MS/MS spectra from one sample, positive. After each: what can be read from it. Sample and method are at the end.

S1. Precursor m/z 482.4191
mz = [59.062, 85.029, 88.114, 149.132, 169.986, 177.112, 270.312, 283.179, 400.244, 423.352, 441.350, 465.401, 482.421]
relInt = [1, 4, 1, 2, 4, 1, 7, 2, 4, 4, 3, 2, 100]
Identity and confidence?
By mass alone: 149.132 C11H17+, 85.029 C4H5O2+. It comes off at 203 s.

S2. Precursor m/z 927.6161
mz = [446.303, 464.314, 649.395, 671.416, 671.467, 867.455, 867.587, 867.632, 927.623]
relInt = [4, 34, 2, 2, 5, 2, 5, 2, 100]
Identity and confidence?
A weak lead: LPE O-18:2, C23H46NO6P, [2M+H]+. Another ion of the same compound would help confirm this. It comes off at 135 s.
Peak formulas, by exact mass: 867.587 C45H89O11P2+ (CH4N2O lost); 927.623 precursor

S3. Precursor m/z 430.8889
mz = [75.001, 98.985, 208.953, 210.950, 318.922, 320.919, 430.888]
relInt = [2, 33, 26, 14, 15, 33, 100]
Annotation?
Likely inorganic or metal-containing ion. It comes off at 46 s.

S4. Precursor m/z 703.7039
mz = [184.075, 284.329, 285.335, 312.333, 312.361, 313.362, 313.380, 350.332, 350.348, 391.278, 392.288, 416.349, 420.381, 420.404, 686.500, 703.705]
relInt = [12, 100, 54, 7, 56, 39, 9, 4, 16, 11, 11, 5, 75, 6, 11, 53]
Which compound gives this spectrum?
Candidate ion formulas, none certain: C46H91N2O2+ 0.12. It comes off at 255 s.

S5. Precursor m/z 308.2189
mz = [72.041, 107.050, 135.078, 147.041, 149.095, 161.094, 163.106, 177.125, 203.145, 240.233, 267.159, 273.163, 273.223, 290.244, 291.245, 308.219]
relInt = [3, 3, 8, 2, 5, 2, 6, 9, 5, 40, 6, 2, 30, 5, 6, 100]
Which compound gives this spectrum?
Composition C16H31NNaO3+; not identified further. Another ion of the same compound would help confirm this. It comes off at 92 s.

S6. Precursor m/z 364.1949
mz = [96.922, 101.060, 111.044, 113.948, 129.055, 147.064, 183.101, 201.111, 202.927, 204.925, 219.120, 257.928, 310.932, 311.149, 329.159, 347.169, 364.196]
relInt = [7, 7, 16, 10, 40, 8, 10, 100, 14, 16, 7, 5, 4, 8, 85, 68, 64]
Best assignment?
Precursor loses NH3 to 347.169, H2O + NH3 to 329.159. Candidate ion formulas, none certain: C16H30NO8+ 0.57. The first would be C16H26O8 as [M+NH4]+. If C16H30NO8+: fragment formulas: 347.169 C16H27O8+, 329.159 C16H25O7+, 311.149 C16H23O6+, 201.111 C10H17O4+, 183.101 C10H15O3+, 147.064 C6H11O4+, 129.055 C6H9O3+, 111.044 C6H7O2+, 101.060 C5H9O2+. It comes off at 22 s.

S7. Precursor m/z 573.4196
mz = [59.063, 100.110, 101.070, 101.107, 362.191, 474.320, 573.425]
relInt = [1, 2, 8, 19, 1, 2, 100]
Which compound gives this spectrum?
By mass alone: 101.107 C5H13N2+, 101.070 C4H9N2O+. It comes off at 280 s.

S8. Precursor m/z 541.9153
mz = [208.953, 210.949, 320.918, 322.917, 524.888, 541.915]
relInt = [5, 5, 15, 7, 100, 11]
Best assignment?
Likely inorganic or metal-containing ion. It comes off at 58 s.

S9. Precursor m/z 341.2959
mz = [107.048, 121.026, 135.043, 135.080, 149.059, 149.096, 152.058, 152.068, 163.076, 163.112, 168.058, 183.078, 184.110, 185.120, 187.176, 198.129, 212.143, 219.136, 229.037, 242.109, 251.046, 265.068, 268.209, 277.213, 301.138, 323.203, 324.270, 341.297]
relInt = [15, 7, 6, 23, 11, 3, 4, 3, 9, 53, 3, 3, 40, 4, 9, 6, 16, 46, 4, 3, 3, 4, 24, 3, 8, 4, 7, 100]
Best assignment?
Precursor loses NH3 to 324.270. It comes off at 98 s.

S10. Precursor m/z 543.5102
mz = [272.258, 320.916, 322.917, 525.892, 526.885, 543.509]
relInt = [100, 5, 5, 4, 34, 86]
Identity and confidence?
Ion formula probably C32H67N2O4+. Another ion of the same compound would help confirm this. It comes off at 60 s.
Peak formulas, by exact mass: 272.258 C16H34NO2+; 543.509 precursor

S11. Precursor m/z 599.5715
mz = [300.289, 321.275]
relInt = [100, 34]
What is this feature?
Ion formula probably C36H75N2O4+. It comes off at 93 s.
Peak formulas, by exact mass: 300.289 C18H38NO2+; 321.275 C16H37N2O4+

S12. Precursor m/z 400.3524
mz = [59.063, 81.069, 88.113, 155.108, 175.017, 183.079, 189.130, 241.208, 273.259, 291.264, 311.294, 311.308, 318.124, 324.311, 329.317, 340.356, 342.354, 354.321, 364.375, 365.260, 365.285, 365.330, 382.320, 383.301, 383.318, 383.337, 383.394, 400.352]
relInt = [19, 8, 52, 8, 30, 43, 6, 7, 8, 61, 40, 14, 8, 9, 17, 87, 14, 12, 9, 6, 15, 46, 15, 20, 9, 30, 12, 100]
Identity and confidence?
Precursor loses HCl to 364.375. By mass alone: 88.113 C5H14N+, 81.069 C6H9+. Candidate ion formulas, none certain: C22H46N3O3+ 0.18. It comes off at 190 s.

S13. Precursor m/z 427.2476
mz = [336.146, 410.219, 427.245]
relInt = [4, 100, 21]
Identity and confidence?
Candidate ion formulas, none certain: C25H32N4NaO+ 0.15. It comes off at 44 s.

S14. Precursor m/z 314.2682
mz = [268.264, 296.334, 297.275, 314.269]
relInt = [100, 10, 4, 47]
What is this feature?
Ion C18H36NO3+, likely [M+H]+ of C18H35NO3; structure open. It comes off at 136 s.
Peak formulas, by exact mass: 268.264 C17H34NO+ (CH2O2 lost); 314.269 precursor

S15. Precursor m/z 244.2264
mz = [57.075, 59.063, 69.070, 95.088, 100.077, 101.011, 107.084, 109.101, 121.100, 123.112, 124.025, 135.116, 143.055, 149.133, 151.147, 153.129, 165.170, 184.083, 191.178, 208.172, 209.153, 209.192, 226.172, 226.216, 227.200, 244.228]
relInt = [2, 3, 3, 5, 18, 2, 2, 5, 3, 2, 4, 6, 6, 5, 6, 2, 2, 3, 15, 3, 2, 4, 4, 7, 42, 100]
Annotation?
Ion C14H30NO2+, likely [M+H]+ of C14H29NO2; structure open. It comes off at 43 s.

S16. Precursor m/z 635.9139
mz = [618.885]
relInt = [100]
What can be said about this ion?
Likely inorganic or metal-containing ion. It comes off at 78 s.

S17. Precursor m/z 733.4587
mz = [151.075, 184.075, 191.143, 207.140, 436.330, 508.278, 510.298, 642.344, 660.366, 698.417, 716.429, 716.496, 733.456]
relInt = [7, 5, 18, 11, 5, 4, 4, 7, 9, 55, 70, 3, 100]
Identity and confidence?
Ion formula probably C42H61N4O7+. Likely class: Benzene and substituted derivatives. It comes off at 219 s.
Peak formulas, by exact mass: 151.075 C9H11O2+; 184.075 C12H10NO+; 191.143 C13H19O+; 436.330 C28H42N3O+; 508.278 C29H38N3O5+; 660.366 C38H50N3O7+ (C4H11N lost); 698.417 C42H56N3O6+ (H2O + NH3 lost); 716.429 C42H58N3O7+ (NH3 lost); 733.456 precursor

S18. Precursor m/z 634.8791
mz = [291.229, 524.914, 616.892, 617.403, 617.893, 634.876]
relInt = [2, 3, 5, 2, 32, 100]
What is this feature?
Likely inorganic or metal-containing ion. It comes off at 75 s.

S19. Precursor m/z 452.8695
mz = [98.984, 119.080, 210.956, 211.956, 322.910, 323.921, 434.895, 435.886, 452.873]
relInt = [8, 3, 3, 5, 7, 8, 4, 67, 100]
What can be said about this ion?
Likely inorganic or metal-containing ion. It comes off at 55 s.

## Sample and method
Species: Mus musculus
Strain: C57BL/6
Material: dorsal root ganglia
Time: 16 weeks of age
Treatment: high-fat diet
Title: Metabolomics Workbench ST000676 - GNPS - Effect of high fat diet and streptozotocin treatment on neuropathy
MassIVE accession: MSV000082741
